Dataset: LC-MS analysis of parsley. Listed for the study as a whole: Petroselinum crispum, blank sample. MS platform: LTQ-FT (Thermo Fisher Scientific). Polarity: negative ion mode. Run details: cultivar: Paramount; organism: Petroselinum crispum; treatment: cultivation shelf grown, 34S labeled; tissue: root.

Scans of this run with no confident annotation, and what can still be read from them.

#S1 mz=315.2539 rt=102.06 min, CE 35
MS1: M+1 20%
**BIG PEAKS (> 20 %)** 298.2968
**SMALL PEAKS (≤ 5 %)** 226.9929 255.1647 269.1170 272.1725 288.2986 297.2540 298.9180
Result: Ion formula probably C18H35O4-. Some main peaks are unassigned, so the spectrum may be mixed.

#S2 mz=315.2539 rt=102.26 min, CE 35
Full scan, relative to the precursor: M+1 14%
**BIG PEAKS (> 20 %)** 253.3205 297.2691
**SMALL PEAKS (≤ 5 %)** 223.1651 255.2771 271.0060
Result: Ion formula probably C18H35O4-. Some main peaks are unassigned, so the spectrum may be mixed.

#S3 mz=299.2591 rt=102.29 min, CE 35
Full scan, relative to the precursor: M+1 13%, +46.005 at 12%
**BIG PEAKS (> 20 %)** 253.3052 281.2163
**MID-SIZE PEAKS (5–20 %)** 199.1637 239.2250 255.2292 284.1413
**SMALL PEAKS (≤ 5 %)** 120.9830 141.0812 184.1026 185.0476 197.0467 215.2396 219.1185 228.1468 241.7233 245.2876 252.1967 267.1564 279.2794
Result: Ion formula probably C18H35O3-. Some main peaks are unassigned, so the spectrum may be mixed.

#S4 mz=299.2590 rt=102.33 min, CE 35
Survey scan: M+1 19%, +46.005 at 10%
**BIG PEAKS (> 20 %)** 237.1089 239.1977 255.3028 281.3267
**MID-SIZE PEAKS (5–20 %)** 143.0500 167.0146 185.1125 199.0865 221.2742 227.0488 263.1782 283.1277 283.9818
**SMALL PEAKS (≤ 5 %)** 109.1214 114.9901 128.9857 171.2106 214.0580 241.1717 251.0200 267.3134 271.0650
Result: Ion formula probably C18H35O3-. Some main peaks are unassigned, so the spectrum may be mixed.

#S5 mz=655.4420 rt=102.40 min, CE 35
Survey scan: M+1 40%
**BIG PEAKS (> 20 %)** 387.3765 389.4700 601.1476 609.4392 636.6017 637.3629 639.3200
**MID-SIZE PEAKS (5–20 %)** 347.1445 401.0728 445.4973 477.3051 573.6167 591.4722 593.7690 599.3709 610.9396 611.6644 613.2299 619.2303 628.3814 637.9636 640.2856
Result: The ion is C36H63O10-. Some main peaks are unassigned, so the spectrum may be mixed.

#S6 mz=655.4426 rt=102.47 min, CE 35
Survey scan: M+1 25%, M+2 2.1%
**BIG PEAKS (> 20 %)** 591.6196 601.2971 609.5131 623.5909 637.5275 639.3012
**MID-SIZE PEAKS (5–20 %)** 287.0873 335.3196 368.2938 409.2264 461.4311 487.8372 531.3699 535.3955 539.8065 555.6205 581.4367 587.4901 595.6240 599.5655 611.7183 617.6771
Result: The ion is C36H63O10-. A better scan would help confirm this. Some main peaks are unassigned, so the spectrum may be mixed.

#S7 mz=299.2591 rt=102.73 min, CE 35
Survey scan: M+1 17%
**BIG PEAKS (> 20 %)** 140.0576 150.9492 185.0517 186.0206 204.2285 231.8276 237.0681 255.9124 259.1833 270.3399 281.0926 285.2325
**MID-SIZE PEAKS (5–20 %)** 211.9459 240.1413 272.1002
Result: Ion formula probably C18H35O3-. Some main peaks are unassigned, so the spectrum may be mixed.

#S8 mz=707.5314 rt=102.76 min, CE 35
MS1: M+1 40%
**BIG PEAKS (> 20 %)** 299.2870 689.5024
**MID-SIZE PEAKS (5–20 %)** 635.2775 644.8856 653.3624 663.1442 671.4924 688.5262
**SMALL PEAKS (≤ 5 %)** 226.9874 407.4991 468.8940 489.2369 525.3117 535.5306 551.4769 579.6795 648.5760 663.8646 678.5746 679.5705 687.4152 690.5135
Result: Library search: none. Ranked ion formulas (unconfirmed): C37H76N2O8P-, score 0.10.

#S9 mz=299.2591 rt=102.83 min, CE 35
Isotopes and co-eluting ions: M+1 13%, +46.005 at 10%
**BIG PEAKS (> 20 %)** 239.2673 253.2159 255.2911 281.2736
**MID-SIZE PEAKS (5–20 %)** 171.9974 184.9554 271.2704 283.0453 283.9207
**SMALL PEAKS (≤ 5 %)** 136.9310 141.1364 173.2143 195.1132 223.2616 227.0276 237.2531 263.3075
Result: Ion formula probably C18H35O3-.

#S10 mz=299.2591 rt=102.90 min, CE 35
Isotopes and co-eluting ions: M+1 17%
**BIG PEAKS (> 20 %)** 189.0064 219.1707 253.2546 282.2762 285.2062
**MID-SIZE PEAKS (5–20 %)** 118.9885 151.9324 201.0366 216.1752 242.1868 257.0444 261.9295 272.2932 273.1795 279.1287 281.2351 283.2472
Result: Ion formula probably C18H35O3-. Some main peaks are unassigned, so the spectrum may be mixed.

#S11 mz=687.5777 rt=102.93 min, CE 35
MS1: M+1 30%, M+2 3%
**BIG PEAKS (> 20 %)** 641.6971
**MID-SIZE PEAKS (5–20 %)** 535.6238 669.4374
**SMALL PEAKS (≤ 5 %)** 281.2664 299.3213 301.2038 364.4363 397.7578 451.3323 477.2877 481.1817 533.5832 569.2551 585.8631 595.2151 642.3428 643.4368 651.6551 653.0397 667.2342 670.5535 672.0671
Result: Ion formula probably C40H79O8-. A better scan would help confirm this. Some main peaks are unassigned, so the spectrum may be mixed.

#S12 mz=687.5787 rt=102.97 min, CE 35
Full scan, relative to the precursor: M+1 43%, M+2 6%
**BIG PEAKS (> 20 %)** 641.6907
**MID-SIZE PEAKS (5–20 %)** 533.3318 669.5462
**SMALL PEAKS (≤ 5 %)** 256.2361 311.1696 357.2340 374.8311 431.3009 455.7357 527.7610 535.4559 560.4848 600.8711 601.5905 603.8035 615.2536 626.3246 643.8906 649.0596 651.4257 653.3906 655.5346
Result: Ion formula probably C40H79O8-. A better scan would help confirm this. Some main peaks are unassigned, so the spectrum may be mixed.

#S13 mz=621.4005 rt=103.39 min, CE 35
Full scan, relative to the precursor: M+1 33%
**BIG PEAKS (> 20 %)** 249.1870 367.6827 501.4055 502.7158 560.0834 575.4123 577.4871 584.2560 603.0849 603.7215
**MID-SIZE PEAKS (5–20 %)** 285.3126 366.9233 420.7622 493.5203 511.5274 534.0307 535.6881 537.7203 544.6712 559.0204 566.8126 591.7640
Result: Ion formula probably C35H57O9-. Some main peaks are unassigned, so the spectrum may be mixed.

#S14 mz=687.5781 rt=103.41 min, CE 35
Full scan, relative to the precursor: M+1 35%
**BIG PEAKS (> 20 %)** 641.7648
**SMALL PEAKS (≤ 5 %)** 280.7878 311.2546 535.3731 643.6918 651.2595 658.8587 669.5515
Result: Reads as inorganic or metal-containing ion. (p = 0.65)

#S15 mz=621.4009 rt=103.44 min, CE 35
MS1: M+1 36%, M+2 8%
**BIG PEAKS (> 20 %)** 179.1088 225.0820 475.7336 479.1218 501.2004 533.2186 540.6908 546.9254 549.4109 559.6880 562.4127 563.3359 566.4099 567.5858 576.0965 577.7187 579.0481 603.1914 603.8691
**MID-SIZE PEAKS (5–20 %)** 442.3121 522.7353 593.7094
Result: Ion formula probably C35H57O9-. Some main peaks are unassigned, so the spectrum may be mixed.

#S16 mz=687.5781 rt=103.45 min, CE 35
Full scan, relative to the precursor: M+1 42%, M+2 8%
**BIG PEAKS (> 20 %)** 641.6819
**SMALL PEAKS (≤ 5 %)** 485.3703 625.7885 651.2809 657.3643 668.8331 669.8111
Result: Reads as inorganic or metal-containing ion. (p = 0.65)

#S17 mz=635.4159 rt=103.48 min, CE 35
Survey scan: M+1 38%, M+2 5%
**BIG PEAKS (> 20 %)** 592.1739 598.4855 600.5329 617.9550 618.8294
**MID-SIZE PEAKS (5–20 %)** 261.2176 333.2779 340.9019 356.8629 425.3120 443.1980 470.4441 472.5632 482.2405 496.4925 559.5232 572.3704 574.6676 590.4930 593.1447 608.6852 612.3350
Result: Ion formula probably C36H59O9-. Some main peaks are unassigned, so the spectrum may be mixed.

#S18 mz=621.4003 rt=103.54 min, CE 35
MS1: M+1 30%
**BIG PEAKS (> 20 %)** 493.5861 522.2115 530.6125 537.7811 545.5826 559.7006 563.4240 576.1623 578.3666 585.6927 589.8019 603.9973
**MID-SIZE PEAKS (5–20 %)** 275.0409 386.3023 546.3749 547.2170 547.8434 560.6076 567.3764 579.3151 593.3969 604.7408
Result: Ion formula probably C35H57O9-. A better scan would help confirm this. Some main peaks are unassigned, so the spectrum may be mixed.

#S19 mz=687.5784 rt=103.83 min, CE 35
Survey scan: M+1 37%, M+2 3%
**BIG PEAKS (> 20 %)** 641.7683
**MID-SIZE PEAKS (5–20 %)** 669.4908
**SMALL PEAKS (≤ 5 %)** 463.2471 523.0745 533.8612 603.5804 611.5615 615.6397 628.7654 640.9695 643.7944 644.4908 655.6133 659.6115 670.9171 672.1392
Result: Reads as inorganic or metal-containing ion. (p = 0.65)

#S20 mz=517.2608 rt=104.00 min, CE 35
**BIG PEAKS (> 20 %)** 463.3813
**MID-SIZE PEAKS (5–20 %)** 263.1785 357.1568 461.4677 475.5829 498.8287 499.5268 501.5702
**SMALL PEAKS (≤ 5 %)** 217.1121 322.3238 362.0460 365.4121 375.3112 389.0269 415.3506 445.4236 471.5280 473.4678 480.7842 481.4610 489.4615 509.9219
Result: Ion formula probably C29H38FO7-. Some main peaks are unassigned, so the spectrum may be mixed. The spectrum may be mixed.

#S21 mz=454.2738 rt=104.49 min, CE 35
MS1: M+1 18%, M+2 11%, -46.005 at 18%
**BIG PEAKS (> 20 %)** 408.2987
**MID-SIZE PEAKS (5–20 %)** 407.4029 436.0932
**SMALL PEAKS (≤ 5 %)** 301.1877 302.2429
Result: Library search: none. Ranked ion formulas (unconfirmed): C23H40N3O4S-, score 0.11.

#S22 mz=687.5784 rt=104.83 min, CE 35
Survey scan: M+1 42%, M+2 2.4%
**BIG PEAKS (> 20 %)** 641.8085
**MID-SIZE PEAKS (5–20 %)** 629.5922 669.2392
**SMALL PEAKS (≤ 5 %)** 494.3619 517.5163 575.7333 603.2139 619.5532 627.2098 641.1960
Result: Reads as inorganic or metal-containing ion. (p = 0.65)
